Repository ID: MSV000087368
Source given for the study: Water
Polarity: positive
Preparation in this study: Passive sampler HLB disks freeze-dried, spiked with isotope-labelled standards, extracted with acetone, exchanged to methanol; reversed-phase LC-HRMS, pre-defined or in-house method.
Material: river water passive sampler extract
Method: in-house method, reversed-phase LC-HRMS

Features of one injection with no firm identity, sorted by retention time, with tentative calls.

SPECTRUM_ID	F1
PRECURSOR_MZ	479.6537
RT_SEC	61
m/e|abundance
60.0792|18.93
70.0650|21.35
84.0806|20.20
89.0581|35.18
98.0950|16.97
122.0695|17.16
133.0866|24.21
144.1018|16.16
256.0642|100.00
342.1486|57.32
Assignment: Likely inorganic or metal-containing ion. This scan alone may not settle the call. Estimated probability 0.71.

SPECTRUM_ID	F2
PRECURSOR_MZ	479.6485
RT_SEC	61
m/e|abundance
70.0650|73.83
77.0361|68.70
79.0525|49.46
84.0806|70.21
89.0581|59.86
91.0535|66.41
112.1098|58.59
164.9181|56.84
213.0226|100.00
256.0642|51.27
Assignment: Likely inorganic or metal-containing ion. This scan alone may not settle the call. Estimated probability 0.78.

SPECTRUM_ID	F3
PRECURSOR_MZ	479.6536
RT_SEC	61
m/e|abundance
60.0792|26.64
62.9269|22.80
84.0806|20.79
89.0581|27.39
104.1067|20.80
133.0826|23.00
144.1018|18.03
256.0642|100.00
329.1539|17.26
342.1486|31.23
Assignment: Likely inorganic or metal-containing ion. This scan alone may not settle the call. Estimated probability 0.76.

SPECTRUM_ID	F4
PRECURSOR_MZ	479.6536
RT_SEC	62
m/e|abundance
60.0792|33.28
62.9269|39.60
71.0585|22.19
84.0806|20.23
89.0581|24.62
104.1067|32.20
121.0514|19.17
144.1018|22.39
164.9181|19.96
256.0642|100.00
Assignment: Likely inorganic or metal-containing ion. This scan alone may not settle the call. Estimated probability 0.76.

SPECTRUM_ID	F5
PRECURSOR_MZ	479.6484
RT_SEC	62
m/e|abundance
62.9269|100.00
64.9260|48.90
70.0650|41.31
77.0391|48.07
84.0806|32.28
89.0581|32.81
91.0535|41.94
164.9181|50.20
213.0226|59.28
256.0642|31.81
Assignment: Likely inorganic or metal-containing ion. This scan alone may not settle the call. Estimated probability 0.77.

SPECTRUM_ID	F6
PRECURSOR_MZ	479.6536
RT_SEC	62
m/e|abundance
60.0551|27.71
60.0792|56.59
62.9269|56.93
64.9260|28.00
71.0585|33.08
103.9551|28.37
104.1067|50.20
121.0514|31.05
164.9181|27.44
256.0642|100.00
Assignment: Likely inorganic or metal-containing ion. This scan alone may not settle the call. Estimated probability 0.76.

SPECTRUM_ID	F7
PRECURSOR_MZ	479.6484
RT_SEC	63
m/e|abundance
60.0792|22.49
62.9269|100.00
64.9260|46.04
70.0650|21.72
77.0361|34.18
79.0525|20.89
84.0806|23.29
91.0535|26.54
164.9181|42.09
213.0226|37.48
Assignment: Likely inorganic or metal-containing ion. This scan alone may not settle the call. Estimated probability 0.78.

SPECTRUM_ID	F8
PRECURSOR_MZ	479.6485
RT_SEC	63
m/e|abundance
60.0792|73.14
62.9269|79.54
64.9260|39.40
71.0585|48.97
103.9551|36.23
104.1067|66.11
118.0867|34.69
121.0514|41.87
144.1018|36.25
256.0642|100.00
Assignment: Likely inorganic or metal-containing ion. This scan alone may not settle the call. Estimated probability 0.76.

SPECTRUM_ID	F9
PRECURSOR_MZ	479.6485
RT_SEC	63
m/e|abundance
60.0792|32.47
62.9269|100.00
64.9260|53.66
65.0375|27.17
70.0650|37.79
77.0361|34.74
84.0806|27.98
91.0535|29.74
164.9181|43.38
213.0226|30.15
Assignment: Likely inorganic or metal-containing ion. This scan alone may not settle the call. Estimated probability 0.76.

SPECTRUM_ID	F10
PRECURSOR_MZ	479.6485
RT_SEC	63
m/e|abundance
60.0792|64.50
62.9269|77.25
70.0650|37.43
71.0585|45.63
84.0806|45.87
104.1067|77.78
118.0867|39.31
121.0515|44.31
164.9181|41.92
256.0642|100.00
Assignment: Likely inorganic or metal-containing ion. This scan alone may not settle the call. Estimated probability 0.75.

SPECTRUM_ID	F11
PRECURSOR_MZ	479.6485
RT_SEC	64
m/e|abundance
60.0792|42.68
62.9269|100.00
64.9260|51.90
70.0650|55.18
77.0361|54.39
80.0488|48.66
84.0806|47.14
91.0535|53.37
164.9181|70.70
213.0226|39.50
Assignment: Likely inorganic or metal-containing ion. This scan alone may not settle the call. Estimated probability 0.76.

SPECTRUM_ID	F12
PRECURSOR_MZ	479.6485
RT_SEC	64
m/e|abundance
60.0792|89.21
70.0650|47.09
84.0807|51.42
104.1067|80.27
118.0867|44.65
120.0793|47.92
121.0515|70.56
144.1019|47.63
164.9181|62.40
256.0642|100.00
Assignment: Likely inorganic or metal-containing ion. This scan alone may not settle the call. Estimated probability 0.75.

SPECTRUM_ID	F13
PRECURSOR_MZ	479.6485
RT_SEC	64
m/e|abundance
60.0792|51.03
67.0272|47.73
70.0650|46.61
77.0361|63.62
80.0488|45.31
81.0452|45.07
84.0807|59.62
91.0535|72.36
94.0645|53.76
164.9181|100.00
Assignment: Likely inorganic or metal-containing ion. This scan alone may not settle the call. Estimated probability 0.76.

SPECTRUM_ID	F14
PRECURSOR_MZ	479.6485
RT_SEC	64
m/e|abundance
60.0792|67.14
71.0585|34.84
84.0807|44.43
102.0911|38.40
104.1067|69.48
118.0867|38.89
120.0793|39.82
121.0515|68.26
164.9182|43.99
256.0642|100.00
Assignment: Likely inorganic or metal-containing ion. This scan alone may not settle the call. Estimated probability 0.66.

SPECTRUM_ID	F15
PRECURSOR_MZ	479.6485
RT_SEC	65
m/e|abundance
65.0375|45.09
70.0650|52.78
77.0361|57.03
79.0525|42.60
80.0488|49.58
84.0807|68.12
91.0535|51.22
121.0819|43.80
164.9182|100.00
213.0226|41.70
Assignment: Likely inorganic or metal-containing ion. This scan alone may not settle the call. Estimated probability 0.74.

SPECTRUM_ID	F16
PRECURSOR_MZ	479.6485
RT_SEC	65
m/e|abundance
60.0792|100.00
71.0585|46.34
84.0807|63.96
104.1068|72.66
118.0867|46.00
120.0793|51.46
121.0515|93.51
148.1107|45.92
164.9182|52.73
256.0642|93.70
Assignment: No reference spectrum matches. Formula: undetermined. By mass alone: 118.0867 C5H12NO2+, 104.1068 C5H14NO+, 84.0807 C5H10N+. Commonly read as 104.1068 (choline), 84.0807 (lysine or pipecolate immonium), though other structures fit.

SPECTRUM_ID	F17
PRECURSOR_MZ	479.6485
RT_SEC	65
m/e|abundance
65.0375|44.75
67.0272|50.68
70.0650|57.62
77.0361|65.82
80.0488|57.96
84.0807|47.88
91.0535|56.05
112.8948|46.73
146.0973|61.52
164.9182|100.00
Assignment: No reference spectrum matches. Formula: undetermined. By mass alone: 84.0807 C5H10N+, 70.0650 C4H8N+. Commonly read as 84.0807 (lysine or pipecolate immonium), 70.0650 (proline immonium), though other structures fit.

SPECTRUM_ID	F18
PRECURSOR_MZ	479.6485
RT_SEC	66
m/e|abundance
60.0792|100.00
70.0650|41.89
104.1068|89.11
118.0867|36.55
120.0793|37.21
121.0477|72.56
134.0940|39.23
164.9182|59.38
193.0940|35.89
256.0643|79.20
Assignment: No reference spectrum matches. Formula: undetermined. By mass alone: 118.0867 C5H12NO2+, 104.1068 C5H14NO+, 70.0650 C4H8N+. Commonly read as 104.1068 (choline), 70.0650 (proline immonium), though other structures fit.

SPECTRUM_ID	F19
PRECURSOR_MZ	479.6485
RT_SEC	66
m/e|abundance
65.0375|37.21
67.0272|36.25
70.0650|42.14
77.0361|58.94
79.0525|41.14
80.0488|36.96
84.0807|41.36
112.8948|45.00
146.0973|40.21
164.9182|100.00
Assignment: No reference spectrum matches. Formula: undetermined. By mass alone: 84.0807 C5H10N+, 70.0650 C4H8N+. Commonly read as 84.0807 (lysine or pipecolate immonium), 70.0650 (proline immonium), though other structures fit.

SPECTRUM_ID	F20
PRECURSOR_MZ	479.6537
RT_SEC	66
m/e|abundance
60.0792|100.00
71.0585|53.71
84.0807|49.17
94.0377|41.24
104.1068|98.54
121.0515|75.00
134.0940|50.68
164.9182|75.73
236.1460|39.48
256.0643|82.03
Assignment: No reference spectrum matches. Formula: undetermined. By mass alone: 104.1068 C5H14NO+, 84.0807 C5H10N+. Commonly read as 104.1068 (choline), 84.0807 (lysine or pipecolate immonium), though other structures fit.

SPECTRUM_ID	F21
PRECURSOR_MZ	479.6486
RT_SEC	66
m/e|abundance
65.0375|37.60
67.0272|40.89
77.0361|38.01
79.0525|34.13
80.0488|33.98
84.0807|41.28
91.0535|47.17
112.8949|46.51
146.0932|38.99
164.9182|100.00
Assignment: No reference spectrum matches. Formula: undetermined. By mass alone: 84.0807 C5H10N+. Commonly read as 84.0807 (lysine or pipecolate immonium), though other structures fit.

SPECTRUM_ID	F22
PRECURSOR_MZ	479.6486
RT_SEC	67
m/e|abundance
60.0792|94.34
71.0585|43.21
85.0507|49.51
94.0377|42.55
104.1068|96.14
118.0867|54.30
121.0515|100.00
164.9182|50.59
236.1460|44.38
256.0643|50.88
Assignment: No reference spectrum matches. Formula: undetermined. By mass alone: 118.0867 C5H12NO2+, 104.1068 C5H14NO+. Commonly read as 104.1068 (choline), though other structures fit.

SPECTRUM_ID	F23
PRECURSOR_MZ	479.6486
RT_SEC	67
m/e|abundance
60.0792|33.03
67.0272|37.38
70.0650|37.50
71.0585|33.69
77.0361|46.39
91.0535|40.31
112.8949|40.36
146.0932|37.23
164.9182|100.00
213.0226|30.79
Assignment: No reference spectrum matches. Formula: undetermined. By mass alone: 70.0650 C4H8N+. Commonly read as 70.0650 (proline immonium), though other structures fit.

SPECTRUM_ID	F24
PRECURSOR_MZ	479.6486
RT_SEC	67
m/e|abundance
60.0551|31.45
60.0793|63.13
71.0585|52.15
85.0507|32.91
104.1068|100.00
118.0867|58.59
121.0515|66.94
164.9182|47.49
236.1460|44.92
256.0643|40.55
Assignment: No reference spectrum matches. Formula: undetermined. By mass alone: 118.0867 C5H12NO2+, 104.1068 C5H14NO+. Commonly read as 104.1068 (choline), though other structures fit.

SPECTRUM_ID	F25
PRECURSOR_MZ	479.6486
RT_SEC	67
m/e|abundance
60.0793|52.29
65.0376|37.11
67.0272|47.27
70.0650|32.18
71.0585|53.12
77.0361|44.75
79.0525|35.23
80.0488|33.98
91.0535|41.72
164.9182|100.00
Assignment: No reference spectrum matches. Formula: undetermined. By mass alone: 70.0650 C4H8N+. Commonly read as 70.0650 (proline immonium), though other structures fit.

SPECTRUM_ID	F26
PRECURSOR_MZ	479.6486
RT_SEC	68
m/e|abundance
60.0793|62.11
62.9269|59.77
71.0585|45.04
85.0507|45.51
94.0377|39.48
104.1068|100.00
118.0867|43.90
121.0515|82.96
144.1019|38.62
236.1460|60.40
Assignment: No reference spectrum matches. Formula: undetermined. By mass alone: 144.1019 C7H14NO2+, 118.0867 C5H12NO2+, 104.1068 C5H14NO+. Commonly read as 104.1068 (choline), though other structures fit.

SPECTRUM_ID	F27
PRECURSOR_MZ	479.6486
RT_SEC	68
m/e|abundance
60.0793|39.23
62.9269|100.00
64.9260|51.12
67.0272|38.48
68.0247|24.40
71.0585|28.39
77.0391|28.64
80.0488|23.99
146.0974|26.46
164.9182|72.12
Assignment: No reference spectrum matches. Formula: undetermined. By mass alone: 68.0247 C2H2N3+.

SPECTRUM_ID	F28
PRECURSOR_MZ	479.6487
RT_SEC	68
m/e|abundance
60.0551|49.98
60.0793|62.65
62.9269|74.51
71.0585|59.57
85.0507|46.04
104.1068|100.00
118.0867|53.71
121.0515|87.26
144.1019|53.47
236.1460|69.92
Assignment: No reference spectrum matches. Formula: undetermined. By mass alone: 144.1019 C7H14NO2+, 118.0867 C5H12NO2+, 104.1068 C5H14NO+. Commonly read as 104.1068 (choline), though other structures fit.

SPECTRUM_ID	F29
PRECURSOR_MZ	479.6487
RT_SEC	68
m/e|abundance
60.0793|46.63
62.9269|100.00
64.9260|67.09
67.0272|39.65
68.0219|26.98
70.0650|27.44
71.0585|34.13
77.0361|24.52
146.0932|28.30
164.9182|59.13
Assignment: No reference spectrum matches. Formula: undetermined. By mass alone: 70.0650 C4H8N+. Commonly read as 70.0650 (proline immonium), though other structures fit.

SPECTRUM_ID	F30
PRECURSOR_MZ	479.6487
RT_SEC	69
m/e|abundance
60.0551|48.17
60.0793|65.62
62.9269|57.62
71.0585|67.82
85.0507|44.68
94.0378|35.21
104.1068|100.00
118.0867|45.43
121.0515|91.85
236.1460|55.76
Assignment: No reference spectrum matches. Formula: undetermined. By mass alone: 118.0867 C5H12NO2+, 104.1068 C5H14NO+. Commonly read as 104.1068 (choline), though other structures fit.

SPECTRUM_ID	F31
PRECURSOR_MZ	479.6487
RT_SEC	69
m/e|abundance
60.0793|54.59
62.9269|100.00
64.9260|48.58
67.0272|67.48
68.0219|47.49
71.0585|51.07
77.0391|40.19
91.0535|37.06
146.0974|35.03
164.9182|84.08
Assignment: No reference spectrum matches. Formula: undetermined.

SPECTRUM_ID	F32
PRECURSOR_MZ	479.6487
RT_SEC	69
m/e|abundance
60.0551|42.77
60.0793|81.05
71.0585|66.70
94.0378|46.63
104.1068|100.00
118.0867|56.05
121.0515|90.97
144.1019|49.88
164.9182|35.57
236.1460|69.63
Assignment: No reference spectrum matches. Formula: undetermined. By mass alone: 144.1019 C7H14NO2+, 118.0867 C5H12NO2+, 104.1068 C5H14NO+. Commonly read as 104.1068 (choline), though other structures fit.

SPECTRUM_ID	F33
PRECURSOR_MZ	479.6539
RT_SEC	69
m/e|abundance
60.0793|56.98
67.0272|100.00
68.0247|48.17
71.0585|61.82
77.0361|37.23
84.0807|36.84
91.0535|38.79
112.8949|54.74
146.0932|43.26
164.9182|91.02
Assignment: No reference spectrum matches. Formula: undetermined. By mass alone: 84.0807 C5H10N+, 68.0247 C2H2N3+. Commonly read as 84.0807 (lysine or pipecolate immonium), though other structures fit.

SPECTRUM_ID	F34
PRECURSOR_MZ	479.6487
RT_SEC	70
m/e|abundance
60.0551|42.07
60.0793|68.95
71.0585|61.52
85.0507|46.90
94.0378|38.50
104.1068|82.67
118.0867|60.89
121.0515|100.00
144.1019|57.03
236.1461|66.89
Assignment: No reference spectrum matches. Formula: undetermined. By mass alone: 144.1019 C7H14NO2+, 118.0867 C5H12NO2+, 104.1068 C5H14NO+. Commonly read as 104.1068 (choline), though other structures fit.
